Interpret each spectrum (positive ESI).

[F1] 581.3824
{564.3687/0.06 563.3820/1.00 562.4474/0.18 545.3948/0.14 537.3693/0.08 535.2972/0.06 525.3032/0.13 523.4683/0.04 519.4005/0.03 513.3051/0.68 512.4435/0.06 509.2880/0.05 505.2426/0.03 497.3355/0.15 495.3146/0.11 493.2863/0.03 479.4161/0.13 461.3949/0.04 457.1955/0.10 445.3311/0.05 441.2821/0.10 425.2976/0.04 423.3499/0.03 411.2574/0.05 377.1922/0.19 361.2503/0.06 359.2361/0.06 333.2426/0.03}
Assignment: Best ion formula, uncertain: C36H53O6+. A better scan would help confirm this. Some main peaks are unassigned, so the spectrum may be mixed. tR 649 s.

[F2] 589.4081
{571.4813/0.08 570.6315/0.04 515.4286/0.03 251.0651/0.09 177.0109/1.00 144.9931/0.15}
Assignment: Best ion formula, uncertain: C30H62KO8+. Another ion of the same compound would help confirm this. tR 651 s.

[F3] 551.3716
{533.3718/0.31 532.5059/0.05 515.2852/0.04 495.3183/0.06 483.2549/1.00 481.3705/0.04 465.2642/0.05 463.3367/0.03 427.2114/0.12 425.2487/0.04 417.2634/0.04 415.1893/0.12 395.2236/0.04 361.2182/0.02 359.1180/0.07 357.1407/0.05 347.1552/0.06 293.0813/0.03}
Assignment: Best ion formula, uncertain: C35H51O5+. A better scan would help confirm this. Some main peaks are unassigned, so the spectrum may be mixed. tR 649 s.

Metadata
Source given for the study: soil microbial community
Instrument: LTQ Orbitrap Velos Pro
Study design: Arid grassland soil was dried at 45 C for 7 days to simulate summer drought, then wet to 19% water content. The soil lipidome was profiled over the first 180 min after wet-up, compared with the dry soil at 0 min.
Material: arid grassland soil
Time: 10 min after wet-up
Treatment: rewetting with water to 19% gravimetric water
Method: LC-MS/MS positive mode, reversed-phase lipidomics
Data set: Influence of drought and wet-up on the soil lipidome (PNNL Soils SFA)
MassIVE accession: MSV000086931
